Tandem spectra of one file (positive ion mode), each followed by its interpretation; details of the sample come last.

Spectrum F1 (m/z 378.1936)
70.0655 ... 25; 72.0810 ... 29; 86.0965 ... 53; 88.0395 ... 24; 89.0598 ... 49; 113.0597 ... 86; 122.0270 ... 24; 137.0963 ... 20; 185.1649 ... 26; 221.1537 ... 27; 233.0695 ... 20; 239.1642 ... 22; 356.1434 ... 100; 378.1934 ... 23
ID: Likely formula C17H31NO6S ([M+H]+, ion C17H32NO6S+). This scan alone may not settle the call. RT = 3.1 min.
Peaks:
  70.0655 C4H8N+
  72.0810 C4H10N+
  86.0965 C5H12N+
  88.0395 C3H6NO2+
  89.0598 C4H9O2+
  113.0597 C6H9O2+
  122.0270 C3H8NO2S+
  137.0963 C9H13O+
  221.1537 C14H21O2+
  239.1642 C14H23O3+
  378.1934 precursor

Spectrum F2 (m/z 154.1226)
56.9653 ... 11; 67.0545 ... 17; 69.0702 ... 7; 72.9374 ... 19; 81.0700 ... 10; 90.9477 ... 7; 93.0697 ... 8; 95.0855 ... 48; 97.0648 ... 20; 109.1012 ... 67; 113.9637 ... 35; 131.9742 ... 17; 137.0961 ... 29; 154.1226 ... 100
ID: Tentative composition C9H16NO+. May be an in-source fragment. RT = 3.3 min.
Peaks:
  67.0545 C5H7+ (loss of C4H9NO)
  69.0702 C5H9+ (loss of C4H7NO)
  81.0700 C6H9+ (loss of C3H7NO)
  93.0697 C7H9+ (loss of C2H7NO)
  95.0855 C7H11+ (loss of C2H5NO)
  97.0648 C6H9O+ (loss of C3H7N)
  109.1012 C8H13+ (loss of CH3NO)
  137.0961 C9H13O+ (loss of NH3)
  154.1226 precursor

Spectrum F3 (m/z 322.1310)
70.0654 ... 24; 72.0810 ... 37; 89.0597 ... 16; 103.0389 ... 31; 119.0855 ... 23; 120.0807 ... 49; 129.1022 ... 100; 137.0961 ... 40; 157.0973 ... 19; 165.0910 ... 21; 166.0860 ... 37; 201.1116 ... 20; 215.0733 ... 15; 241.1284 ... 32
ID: Tentative composition C13H24NO6S+. RT = 2.6 min.
Peaks:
  70.0654 C4H8N+
  72.0810 C4H10N+
  89.0597 C4H9O2+
  103.0389 C4H7O3+
  119.0855 C9H11+
  120.0807 C8H10N+
  137.0961 C9H13O+
  165.0910 C10H13O2+
  166.0860 C9H12NO2+
  201.1116 C10H17O4+
  215.0733 C10H15O3S+

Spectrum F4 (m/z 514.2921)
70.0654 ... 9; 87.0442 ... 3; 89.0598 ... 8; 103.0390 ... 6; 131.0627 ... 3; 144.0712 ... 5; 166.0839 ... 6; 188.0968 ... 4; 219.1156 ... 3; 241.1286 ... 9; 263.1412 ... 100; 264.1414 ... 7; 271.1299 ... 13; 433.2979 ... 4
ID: Low-mass fragments fit 103.0390 C4H7O3+, 89.0598 C4H9O2+, 70.0654 C4H8N+. RT = 2.9 min

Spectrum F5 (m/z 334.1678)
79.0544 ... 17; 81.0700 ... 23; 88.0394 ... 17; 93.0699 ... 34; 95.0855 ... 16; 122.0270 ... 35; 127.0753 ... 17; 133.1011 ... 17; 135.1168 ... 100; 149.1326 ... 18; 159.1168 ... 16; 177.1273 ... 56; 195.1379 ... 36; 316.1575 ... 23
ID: Tentative composition C15H28NO5S+. RT = 3.2 min.
Peaks:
  79.0544 C6H7+
  81.0700 C6H9+
  88.0394 C3H6NO2+
  93.0699 C7H9+
  95.0855 C7H11+
  122.0270 C3H8NO2S+
  127.0753 C7H11O2+
  135.1168 C10H15+
  149.1326 C11H17+
  159.1168 C12H15+
  177.1273 C12H17O+
  195.1379 C12H19O2+
  316.1575 C15H26NO4S+ (loss of H2O)

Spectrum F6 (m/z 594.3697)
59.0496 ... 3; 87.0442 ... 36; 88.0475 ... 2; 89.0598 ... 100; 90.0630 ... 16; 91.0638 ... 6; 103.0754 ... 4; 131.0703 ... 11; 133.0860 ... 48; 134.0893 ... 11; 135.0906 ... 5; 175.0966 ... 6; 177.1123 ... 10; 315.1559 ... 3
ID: Likely formula C25H52O14 ([M+NH4]+, ion C25H56NO14+). RT = 3.0 min.
Peaks:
  87.0442 C4H7O2+
  89.0598 C4H9O2+
  131.0703 C6H11O3+
  175.0966 C8H15O4+
  177.1123 C8H17O4+

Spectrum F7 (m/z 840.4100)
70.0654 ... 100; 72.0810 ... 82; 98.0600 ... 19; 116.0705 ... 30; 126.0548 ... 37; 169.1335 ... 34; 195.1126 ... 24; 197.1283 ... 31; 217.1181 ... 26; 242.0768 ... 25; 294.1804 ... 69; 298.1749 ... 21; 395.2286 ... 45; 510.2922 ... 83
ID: Low-mass fragments fit 169.1335 C9H17N2O+, 116.0705 C5H10NO2+, 98.0600 C5H8NO+, 72.0810 C4H10N+, 70.0654 C4H8N+. Often a marker: 70.0654 (proline immonium); isomers are possible. RT = 2.4 min

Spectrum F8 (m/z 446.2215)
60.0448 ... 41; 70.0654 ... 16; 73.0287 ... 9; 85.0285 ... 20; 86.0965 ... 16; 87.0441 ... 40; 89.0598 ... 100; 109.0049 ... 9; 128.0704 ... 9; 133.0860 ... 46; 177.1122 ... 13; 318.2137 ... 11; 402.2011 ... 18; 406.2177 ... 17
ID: Low-mass fragments fit 89.0598 C4H9O2+, 87.0441 C4H7O2+, 86.0965 C5H12N+, 85.0285 C4H5O2+, 73.0287 C3H5O2+, 70.0654 C4H8N+, 60.0448 C2H6NO+. Often a marker: 89.0598 (polyethylene glycol unit), 86.0965 (leucine or isoleucine immonium), 70.0654 (proline immonium); isomers are possible. RT = 3.2 min

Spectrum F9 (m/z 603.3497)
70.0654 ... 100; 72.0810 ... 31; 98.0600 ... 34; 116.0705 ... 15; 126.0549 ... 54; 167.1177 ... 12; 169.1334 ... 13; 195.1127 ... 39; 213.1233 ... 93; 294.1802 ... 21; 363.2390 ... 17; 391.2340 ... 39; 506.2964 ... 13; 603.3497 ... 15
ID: Likely CC(C)C(N)C(=O)N1CCCC1C(=O)N1CCCC1C(=O)N1CCCC1C(=O)N1CCCC1C(=O)N1CCCC1C(=O)O or a close isomer (C30H46N6O7, [M+H]+). Class: Polypeptides. RT = 2.4 min.
Structure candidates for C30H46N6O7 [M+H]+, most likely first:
  CC(C)C(N)C(=O)N1CCCC1C(=O)N1CCCC1C(=O)N1CCCC1C(=O)N1CCCC1C(=O)N1CCCC1C(=O)O, p=0.74
  none of these, p=0.26
Peaks:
  70.0654 C4H8N+
  72.0810 C4H10N+
  98.0600 C5H8NO+
  116.0705 C5H10NO2+
  126.0549 C6H8NO2+
  167.1177 C9H15N2O+
  169.1334 C9H17N2O+
  195.1127 C10H15N2O2+
  213.1233 C10H17N2O3+
  294.1802 C15H24N3O3+
  391.2340 C20H31N4O4+
  506.2964 C25H40N5O6+ (loss of C5H7NO)
  603.3497 precursor

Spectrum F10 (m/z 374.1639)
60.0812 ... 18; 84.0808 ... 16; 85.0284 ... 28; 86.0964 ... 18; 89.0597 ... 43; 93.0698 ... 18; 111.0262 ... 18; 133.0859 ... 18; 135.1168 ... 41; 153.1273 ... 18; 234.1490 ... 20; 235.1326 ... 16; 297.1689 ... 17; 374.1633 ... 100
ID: Candidate ion formulas, none certain: C17H28NO6S+ (score 0.54, explains 96%). Assuming C17H28NO6S+: fragments: 297.1689 C16H25O5+, 235.1326 C14H19O3+, 234.1490 C14H20NO2+, 153.1273 C10H17O+, 135.1168 C10H15+, 111.0262 C6H7S+, 93.0698 C7H9+, 89.0597 C4H9O2+, 86.0964 C5H12N+, 85.0284 C4H5O2+, 84.0808 C5H10N+, 60.0812 C3H10N+. RT = 3.5 min

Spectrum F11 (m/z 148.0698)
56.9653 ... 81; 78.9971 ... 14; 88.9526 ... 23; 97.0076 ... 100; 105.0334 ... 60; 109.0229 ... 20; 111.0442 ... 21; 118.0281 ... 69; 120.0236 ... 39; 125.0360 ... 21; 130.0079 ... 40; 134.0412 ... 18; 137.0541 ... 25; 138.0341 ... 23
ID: Unassigned. RT = 3.3 min

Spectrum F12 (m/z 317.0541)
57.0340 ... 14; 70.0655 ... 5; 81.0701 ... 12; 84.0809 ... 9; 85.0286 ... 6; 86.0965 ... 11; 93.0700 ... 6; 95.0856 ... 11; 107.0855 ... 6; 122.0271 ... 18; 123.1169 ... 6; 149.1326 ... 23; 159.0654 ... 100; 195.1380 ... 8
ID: Low-mass fragments fit 107.0855 C8H11+, 95.0856 C7H11+, 93.0700 C7H9+, 86.0965 C5H12N+, 85.0286 C4H5O2+, 84.0809 C5H10N+, 81.0701 C6H9+, 70.0655 C4H8N+, 57.0340 C3H5O+. Candidate ion formulas, none certain: C10H13N4O6S+ (score 0.33, explains 71%). RT = 2.9 min

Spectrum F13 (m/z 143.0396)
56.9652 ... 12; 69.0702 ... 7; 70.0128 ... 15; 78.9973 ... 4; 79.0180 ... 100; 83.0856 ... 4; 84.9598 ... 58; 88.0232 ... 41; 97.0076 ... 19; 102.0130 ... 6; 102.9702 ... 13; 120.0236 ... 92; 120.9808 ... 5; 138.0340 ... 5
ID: Low-mass fragments fit 69.0702 C5H9+. RT = 3.7 min

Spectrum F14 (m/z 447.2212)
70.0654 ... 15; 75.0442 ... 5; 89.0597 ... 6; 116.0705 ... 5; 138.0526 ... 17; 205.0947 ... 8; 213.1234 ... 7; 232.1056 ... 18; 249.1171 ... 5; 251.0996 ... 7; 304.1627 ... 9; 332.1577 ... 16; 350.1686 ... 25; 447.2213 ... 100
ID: Tentative composition C20H32N4NaO6+. RT = 2.7 min.
Peaks:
  70.0654 C4H8N+
  75.0442 C3H7O2+
  89.0597 C4H9O2+
  116.0705 C5H10NO2+
  138.0526 C5H9NNaO2+
  205.0947 C9H14N2NaO2+
  213.1234 C10H17N2O3+
  232.1056 C10H15N3NaO2+
  249.1171 C6H18N4NaO5+
  304.1627 C14H23N3NaO3+
  332.1577 C15H23N3NaO4+
  350.1686 C15H25N3NaO5+ (loss of C5H7NO)
  447.2213 precursor

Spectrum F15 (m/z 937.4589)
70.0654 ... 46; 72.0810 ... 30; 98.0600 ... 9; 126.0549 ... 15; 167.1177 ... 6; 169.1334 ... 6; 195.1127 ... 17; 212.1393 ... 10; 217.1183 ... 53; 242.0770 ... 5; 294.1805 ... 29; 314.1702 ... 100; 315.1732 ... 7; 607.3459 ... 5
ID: Low-mass fragments fit 126.0549 C6H8NO2+, 72.0810 C4H10N+, 70.0654 C4H8N+. Often a marker: 70.0654 (proline immonium); isomers are possible. RT = 2.4 min

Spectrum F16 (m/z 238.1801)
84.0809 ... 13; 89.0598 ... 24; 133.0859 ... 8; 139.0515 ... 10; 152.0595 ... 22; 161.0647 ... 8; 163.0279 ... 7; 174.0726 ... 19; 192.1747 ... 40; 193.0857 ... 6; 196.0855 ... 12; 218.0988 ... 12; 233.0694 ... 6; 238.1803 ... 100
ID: Tentative composition C14H24NO2+. RT = 3.0 min

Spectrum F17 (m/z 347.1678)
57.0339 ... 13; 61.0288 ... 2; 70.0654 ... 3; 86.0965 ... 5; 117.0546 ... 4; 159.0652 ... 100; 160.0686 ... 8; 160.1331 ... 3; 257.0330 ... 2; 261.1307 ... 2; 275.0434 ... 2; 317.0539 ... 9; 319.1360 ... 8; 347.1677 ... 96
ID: Likely formula C14H28O8 ([M+Na]+, ion C14H28NaO8+). Another ion of the same compound would help confirm this. RT = 2.9 min.
Peaks:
  57.0339 C3H5O+
  117.0546 C5H9O3+
  159.0652 C7H11O4+
  319.1360 C12H24NaO8+ (loss of C2H4)
  347.1677 precursor

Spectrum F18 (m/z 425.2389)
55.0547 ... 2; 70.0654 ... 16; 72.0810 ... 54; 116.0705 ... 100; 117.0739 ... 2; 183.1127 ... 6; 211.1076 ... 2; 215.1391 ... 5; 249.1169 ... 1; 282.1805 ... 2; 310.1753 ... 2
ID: Likely formula C20H32N4O6 ([M+H]+, ion C20H33N4O6+). RT = 2.7 min.
Peaks:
  70.0654 C4H8N+
  72.0810 C4H10N+
  116.0705 C5H10NO2+
  183.1127 C9H15N2O2+
  215.1391 C10H19N2O3+

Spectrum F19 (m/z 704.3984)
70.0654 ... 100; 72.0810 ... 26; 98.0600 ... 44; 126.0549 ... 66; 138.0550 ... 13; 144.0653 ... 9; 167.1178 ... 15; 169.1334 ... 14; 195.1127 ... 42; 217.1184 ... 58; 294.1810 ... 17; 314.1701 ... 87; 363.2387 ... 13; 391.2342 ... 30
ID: Low-mass fragments fit 144.0653 C6H10NO3+, 138.0550 C7H8NO2+, 126.0549 C6H8NO2+, 98.0600 C5H8NO+, 72.0810 C4H10N+, 70.0654 C4H8N+. Often a marker: 70.0654 (proline immonium); isomers are possible. RT = 2.5 min

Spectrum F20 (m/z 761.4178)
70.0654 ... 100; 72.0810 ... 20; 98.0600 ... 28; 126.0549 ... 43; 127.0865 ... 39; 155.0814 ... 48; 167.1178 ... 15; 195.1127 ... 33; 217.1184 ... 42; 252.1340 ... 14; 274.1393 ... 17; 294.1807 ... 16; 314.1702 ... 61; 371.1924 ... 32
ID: Low-mass fragments fit 155.0814 C7H11N2O2+, 127.0865 C6H11N2O+, 126.0549 C6H8NO2+, 98.0600 C5H8NO+, 72.0810 C4H10N+, 70.0654 C4H8N+. Often a marker: 70.0654 (proline immonium); isomers are possible. RT = 2.4 min

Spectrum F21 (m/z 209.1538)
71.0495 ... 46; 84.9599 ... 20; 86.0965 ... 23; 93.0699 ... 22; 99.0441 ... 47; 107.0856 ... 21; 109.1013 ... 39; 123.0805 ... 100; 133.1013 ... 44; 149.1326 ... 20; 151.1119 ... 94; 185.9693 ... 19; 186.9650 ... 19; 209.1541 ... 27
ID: Precursor loses C2H4O2 to 149.1326. Low-mass fragments fit 151.1119 C10H15O+, 149.1326 C11H17+, 123.0805 C8H11O+, 109.1013 C8H13+, 107.0856 C8H11+, 99.0441 C5H7O2+, 93.0699 C7H9+, 86.0965 C5H12N+, 71.0495 C4H7O+. Often a marker: 86.0965 (leucine or isoleucine immonium); isomers are possible. RT = 3.0 min

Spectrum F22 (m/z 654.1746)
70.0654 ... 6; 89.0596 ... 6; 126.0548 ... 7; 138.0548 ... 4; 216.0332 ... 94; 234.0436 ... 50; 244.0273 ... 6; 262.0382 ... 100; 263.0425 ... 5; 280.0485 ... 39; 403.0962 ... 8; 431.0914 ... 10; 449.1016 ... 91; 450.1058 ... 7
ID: Low-mass fragments fit 89.0596 C4H9O2+, 70.0654 C4H8N+. RT = 2.8 min

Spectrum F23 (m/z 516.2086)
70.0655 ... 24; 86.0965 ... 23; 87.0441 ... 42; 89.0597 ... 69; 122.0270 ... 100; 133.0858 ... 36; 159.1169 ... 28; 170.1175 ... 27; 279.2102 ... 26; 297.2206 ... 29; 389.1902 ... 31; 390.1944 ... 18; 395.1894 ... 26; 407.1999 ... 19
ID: Tentative composition C24H38NO7S2+. RT = 3.5 min.
Structure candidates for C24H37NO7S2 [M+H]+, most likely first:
  CC(=O)C1C(SCC(N)C(=O)O)CC2C3CC=C4CC(OS(=O)(=O)O)CCC4(C)C3CCC21C (in silico), p=0.15
  none of these, p=0.85
Peaks:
  70.0655 C4H8N+
  86.0965 C5H12N+
  87.0441 C4H7O2+
  122.0270 C3H8NO2S+
  159.1169 C12H15+
  170.1175 C9H16NO2+
  279.2102 C21H27+
  297.2206 C21H29O+
  390.1944 C18H32NO6S+
  395.1894 C21H31O5S+

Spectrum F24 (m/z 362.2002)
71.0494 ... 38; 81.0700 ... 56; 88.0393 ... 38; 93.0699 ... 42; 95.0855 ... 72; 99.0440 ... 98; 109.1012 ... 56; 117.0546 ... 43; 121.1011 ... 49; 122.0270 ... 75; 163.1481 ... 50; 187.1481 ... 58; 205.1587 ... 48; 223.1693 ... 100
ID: Likely formula C17H31NO5S ([M+H]+, ion C17H32NO5S+). RT = 3.7 min.
Peaks:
  71.0494 C4H7O+
  81.0700 C6H9+
  88.0393 C3H6NO2+
  93.0699 C7H9+
  95.0855 C7H11+
  99.0440 C5H7O2+
  109.1012 C8H13+
  117.0546 C5H9O3+
  121.1011 C9H13+
  122.0270 C3H8NO2S+
  163.1481 C12H19+
  187.1481 C14H19+
  205.1587 C14H21O+
  223.1693 C14H23O2+

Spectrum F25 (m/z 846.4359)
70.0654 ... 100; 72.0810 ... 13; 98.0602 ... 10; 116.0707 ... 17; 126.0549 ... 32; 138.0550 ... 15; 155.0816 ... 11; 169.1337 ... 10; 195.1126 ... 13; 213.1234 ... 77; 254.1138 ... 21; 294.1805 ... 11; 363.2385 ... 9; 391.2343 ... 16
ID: Low-mass fragments fit 169.1337 C9H17N2O+, 155.0816 C7H11N2O2+, 138.0550 C7H8NO2+, 126.0549 C6H8NO2+, 116.0707 C5H10NO2+, 98.0602 C5H8NO+, 72.0810 C4H10N+, 70.0654 C4H8N+. Often a marker: 70.0654 (proline immonium); isomers are possible. RT = 2.5 min

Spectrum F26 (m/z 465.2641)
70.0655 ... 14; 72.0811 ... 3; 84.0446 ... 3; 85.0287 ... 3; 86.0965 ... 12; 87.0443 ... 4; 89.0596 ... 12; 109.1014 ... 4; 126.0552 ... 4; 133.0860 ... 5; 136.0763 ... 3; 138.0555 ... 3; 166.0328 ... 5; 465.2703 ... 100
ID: Low-mass fragments fit 138.0555 C7H8NO2+, 136.0763 C8H10NO+, 126.0552 C6H8NO2+, 109.1014 C8H13+, 89.0596 C4H9O2+, 87.0443 C4H7O2+, 86.0965 C5H12N+, 85.0287 C4H5O2+, 84.0446 C4H6NO+, 72.0811 C4H10N+, 70.0655 C4H8N+. Often a marker: 136.0763 (tyrosine immonium), 89.0596 (polyethylene glycol unit), 86.0965 (leucine or isoleucine immonium); isomers are possible. RT = 3.1 min

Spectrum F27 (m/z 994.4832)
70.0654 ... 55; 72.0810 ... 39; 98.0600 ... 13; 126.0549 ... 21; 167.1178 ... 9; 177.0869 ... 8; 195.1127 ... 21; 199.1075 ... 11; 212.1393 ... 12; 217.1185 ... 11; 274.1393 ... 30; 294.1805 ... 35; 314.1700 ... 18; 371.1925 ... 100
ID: Low-mass fragments fit 126.0549 C6H8NO2+, 98.0600 C5H8NO+, 72.0810 C4H10N+, 70.0654 C4H8N+. Often a marker: 70.0654 (proline immonium); isomers are possible. RT = 2.4 min

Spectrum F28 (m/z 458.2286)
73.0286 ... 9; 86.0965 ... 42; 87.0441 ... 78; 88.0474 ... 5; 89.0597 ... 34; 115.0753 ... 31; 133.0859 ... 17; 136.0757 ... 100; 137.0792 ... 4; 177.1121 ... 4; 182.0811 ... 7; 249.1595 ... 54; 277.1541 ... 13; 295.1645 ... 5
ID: Likely formula C24H31N3O6 ([M+H]+, ion C24H32N3O6+). Class: Polypeptides. RT = 3.1 min.
Structure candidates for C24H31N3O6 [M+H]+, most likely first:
  Tyr-Leu-Tyr, CC(C)CC(NC(=O)C(N)Cc1ccc(O)cc1)C(=O)NC(Cc1ccc(O)cc1)C(=O)O, p=0.24
  none of these, p=0.76
Peaks:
  73.0286 C3H5O2+
  86.0965 C5H12N+
  87.0441 C4H7O2+
  115.0753 C6H11O2+
  136.0757 C8H10NO+
  182.0811 C9H12NO3+
  249.1595 C14H21N2O2+
  277.1541 C15H21N2O3+
  295.1645 C15H23N2O4+

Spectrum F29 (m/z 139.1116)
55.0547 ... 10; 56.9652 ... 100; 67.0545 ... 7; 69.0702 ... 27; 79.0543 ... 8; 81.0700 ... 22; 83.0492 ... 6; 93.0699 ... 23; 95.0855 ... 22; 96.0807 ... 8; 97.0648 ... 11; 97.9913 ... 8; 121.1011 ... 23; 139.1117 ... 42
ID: Ion formula C9H15O+; adduct and structure open. RT = 3.3 min.
Peaks:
  55.0547 C4H7+ (loss of C5H8O)
  67.0545 C5H7+ (loss of C4H8O)
  69.0702 C5H9+ (loss of C4H6O)
  79.0543 C6H7+ (loss of C3H8O)
  81.0700 C6H9+ (loss of C3H6O)
  83.0492 C5H7O+ (loss of C4H8)
  93.0699 C7H9+ (loss of C2H6O)
  95.0855 C7H11+ (loss of C2H4O)
  97.0648 C6H9O+ (loss of C3H6)
  121.1011 C9H13+ (loss of H2O)
  139.1117 precursor

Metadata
Organism or sample type: Homo sapiens
MS platform: Q Exactive
Study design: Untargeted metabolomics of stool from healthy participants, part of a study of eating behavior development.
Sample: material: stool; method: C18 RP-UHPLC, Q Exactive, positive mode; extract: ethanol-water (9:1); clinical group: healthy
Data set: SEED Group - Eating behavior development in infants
Tags: Metabolomics
